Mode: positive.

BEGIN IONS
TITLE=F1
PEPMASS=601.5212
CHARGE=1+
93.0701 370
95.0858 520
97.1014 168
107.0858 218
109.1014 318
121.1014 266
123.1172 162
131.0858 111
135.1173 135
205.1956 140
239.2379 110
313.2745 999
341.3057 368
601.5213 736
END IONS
Best ion formula, uncertain: C39H69O4+. Elutes at 16.7 min.
Fragment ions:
601.5213 C39H69O4+ precursor
341.3057 C21H41O3+
313.2745 C19H37O3+
239.2379 C16H31O+
205.1956 C15H25+
135.1173 C10H15+
131.0858 C10H11+
123.1172 C9H15+
121.1014 C9H13+
109.1014 C8H13+
107.0858 C8H11+
97.1014 C7H13+
95.0858 C7H11+
93.0701 C7H9+

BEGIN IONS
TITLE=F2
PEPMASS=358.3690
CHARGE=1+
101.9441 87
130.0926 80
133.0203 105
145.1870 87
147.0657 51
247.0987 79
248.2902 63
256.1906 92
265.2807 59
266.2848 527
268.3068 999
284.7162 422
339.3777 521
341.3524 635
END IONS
Best ion formula, uncertain: C22H48NO2+. This scan alone may not settle the call. Elutes at 16.8 min.

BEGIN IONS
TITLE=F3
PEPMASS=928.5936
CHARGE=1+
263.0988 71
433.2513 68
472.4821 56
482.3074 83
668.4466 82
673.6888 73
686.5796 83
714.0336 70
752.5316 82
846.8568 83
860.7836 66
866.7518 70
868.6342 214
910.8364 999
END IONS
Best ion formula, uncertain: C49H87NO13P+. This scan alone may not settle the call. Much of the strong signal is not assigned to this ion. Elutes at 16.8 min.

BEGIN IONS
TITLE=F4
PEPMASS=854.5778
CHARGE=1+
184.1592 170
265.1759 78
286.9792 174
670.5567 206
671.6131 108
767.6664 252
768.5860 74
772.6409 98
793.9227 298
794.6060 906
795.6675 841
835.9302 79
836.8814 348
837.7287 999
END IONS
Best ion formula, uncertain: C43H85NO13P+. Much of the strong signal is not assigned to this ion. Elutes at 16.8 min.

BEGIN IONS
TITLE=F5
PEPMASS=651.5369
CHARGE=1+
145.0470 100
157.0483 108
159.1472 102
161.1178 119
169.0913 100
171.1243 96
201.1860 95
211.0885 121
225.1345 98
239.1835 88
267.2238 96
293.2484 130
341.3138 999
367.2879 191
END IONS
Best ion formula, uncertain: C43H71O4+. This scan alone may not settle the call. Much of the strong signal is not assigned to this ion. Elutes at 16.9 min.

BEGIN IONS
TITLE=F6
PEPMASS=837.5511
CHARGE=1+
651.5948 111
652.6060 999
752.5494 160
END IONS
Best ion formula, uncertain: C43H82O13P+. This ion alone may not settle the call. Elutes at 16.9 min.

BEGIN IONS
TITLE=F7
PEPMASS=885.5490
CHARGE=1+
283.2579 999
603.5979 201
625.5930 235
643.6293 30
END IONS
Best ion formula, uncertain: C45H83NaO13P+. This scan alone may not settle the call. Much of the strong signal is not assigned to this ion. Elutes at 17.1 min.

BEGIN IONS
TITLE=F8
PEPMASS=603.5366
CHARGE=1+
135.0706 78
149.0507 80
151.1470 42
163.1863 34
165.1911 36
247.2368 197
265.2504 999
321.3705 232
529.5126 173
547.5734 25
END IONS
Best ion formula, uncertain: C39H71O4+. Elutes at 17.1 min.

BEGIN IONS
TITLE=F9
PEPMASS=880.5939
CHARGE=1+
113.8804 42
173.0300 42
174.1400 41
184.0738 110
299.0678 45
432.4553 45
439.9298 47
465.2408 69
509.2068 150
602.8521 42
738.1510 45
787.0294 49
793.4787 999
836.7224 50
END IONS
Best ion formula, uncertain: C45H87NO13P+. This scan alone may not settle the call. Elutes at 17.1 min.

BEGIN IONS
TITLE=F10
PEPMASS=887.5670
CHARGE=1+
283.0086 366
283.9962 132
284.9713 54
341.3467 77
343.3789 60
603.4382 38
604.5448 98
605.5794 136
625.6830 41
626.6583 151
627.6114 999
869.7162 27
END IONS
Probably PI 38:4, C47H83O13P, as [M+H]+. This scan alone may not settle the call. Estimated probability 0.74. Elutes at 17.2 min.
Fragment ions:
627.6114 C43H79O2+
283.0086 C11H7O9+

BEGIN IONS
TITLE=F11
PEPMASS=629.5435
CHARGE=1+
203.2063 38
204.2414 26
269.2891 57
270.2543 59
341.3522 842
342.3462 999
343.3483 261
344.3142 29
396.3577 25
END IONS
Best ion formula, uncertain: C41H71O4+. The selected precursor is its M+2 isotope peak. Elutes at 17.3 min.

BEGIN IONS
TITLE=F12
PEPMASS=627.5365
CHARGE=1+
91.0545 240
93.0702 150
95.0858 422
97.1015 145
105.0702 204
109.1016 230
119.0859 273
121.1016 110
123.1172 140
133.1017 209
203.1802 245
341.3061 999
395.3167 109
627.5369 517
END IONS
Best ion formula, uncertain: C41H71O4+. Elutes at 17.4 min.
Fragment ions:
627.5369 C41H71O4+ precursor
395.3167 C24H43O4+
341.3061 C21H41O3+
203.1802 C15H23+
133.1017 C10H13+
123.1172 C9H15+
121.1016 C9H13+
119.0859 C9H11+
109.1016 C8H13+
105.0702 C8H9+
97.1015 C7H13+
95.0858 C7H11+
93.0702 C7H9+
91.0545 C7H7+

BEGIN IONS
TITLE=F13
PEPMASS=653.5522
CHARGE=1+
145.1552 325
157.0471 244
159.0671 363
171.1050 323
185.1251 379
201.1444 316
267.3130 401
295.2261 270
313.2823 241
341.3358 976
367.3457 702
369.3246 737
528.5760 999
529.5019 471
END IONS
Ion formula C43H73O4+; adduct and structure open. This scan alone may not settle the call. Much of the strong signal is not assigned to this ion. Elutes at 17.4 min.

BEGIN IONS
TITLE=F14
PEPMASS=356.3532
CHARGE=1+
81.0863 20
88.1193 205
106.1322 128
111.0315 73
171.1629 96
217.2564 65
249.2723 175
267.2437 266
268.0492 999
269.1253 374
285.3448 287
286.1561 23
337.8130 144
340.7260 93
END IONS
Ion formula C22H46NO2+; adduct and structure open. Much of the strong signal is not assigned to this ion. Elutes at 17.6 min.

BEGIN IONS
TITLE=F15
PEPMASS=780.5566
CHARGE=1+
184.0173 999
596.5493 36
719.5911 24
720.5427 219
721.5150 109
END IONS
Probably PC 36:5, C44H78NO8P, as [M+H]+. Estimated probability 0.78. Elutes at 17.6 min.
Fragment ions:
184.0173 C7H7NO3P+

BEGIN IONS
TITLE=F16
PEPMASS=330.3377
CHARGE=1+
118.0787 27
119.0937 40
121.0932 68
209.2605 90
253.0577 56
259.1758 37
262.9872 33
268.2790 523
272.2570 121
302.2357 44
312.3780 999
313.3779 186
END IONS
Best ion formula, uncertain: C20H44NO2+. Much of the strong signal is not assigned to this ion. Elutes at 17.6 min.

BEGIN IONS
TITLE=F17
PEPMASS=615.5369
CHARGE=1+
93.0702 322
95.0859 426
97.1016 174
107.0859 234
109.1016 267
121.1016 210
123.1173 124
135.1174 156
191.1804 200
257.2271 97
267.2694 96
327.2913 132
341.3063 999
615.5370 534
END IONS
Best ion formula, uncertain: C40H71O4+. Estimated probability 0.87. Elutes at 17.7 min.
Fragment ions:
615.5370 C40H71O4+ precursor
341.3063 C21H41O3+
327.2913 C20H39O3+
267.2694 C18H35O+
257.2271 C19H29+
191.1804 C14H23+
135.1174 C10H15+
123.1173 C9H15+
121.1016 C9H13+
109.1016 C8H13+
107.0859 C8H11+
97.1016 C7H13+
95.0859 C7H11+
93.0702 C7H9+

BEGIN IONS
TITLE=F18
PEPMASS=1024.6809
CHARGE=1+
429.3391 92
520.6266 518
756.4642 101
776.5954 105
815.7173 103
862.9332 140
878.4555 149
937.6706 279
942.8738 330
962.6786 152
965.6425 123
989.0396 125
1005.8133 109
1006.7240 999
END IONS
Best ion formula, uncertain: C52H98NO18+. This scan alone may not settle the call. Much of the strong signal is not assigned to this ion. Elutes at 17.9 min.

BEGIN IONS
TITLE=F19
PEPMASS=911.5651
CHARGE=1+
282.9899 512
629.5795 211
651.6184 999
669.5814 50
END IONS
Best ion formula, uncertain: C47H85NaO13P+. This scan alone may not settle the call. Elutes at 18.0 min.

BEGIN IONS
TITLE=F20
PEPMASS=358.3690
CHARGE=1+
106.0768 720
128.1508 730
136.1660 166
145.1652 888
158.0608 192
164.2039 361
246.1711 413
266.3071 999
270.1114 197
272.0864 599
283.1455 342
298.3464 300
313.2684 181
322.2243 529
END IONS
Ion formula C22H48NO2+; adduct and structure open. Much of the strong signal is not assigned to this ion. Elutes at 18.1 min.

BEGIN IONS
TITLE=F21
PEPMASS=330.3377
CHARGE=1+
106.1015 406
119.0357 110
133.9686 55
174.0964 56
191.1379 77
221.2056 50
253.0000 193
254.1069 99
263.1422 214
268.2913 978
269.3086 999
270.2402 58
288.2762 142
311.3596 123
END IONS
Ion formula C20H44NO2+; adduct and structure open. Much of the strong signal is not assigned to this ion. Elutes at 18.1 min.

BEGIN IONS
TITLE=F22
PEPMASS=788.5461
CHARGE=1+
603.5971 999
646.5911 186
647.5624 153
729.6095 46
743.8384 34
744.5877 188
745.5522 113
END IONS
Tentatively the lipid PS 36:2 (C42H78NO10P, [M+H]+). Estimated probability 0.53. Elutes at 18.1 min.
Fragment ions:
647.5624 C41H75O5+

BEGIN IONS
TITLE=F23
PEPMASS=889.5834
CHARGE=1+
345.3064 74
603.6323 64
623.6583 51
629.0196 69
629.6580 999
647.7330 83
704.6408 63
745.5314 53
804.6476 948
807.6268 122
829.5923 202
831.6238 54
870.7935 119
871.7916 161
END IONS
Best ion formula, uncertain: C47H86O13P+. This scan alone may not settle the call. Elutes at 18.1 min.

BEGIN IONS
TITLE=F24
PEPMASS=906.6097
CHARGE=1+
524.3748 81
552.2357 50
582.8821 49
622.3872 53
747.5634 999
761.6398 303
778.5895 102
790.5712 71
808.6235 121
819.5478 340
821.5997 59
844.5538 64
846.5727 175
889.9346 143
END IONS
Best ion formula, uncertain: C47H89NO13P+. This scan alone may not settle the call. Elutes at 18.2 min.

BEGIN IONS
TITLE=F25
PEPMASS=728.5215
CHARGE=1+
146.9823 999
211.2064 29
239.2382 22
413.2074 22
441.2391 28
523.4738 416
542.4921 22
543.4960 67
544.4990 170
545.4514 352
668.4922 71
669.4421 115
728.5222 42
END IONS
Likely formula C38H76NO8P ([M+Na]+, ion C38H76NNaO8P+). Likely class: Glycerophospholipids. Estimated probability 0.89. Elutes at 18.5 min.
Fragment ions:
728.5222 C38H76NNaO8P+ precursor
523.4738 C33H63O4+
146.9823 C2H5NaO4P+

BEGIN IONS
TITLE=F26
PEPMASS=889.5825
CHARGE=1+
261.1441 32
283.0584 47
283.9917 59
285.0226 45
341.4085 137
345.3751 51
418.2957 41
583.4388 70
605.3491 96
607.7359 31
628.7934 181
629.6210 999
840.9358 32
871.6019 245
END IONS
Best ion formula, uncertain: C47H86O13P+. This scan alone may not settle the call. Elutes at 18.6 min.

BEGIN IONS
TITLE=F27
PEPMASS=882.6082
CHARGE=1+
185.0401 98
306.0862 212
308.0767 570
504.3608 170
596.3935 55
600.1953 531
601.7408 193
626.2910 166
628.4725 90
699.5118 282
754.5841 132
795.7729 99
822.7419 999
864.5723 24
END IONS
Best ion formula, uncertain: C45H89NO13P+. This ion alone may not settle the call. Much of the strong signal is not assigned to this ion. Elutes at 18.8 min.

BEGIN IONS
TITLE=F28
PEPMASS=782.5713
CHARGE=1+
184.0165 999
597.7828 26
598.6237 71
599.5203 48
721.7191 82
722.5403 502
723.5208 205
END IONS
Best ion formula, uncertain: C44H81NO8P+. This scan alone may not settle the call. Estimated probability 0.89. Elutes at 19.0 min.
Fragment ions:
723.5208 C41H74NO7P+•
184.0165 C7H7NO3P+

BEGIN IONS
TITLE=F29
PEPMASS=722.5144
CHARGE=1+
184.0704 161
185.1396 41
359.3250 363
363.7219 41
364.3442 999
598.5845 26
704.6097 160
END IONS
Ion formula C41H73NO7P+; adduct and structure open. This scan alone may not settle the call. Much of the strong signal is not assigned to this ion. Elutes at 19.0 min.

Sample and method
Species: Homo sapiens
Instrument: LTQ Orbitrap Velos
Run details: treatment: viral protein orf6 plasmid; time: 48 h; material: cells; strain: HEK293T
Data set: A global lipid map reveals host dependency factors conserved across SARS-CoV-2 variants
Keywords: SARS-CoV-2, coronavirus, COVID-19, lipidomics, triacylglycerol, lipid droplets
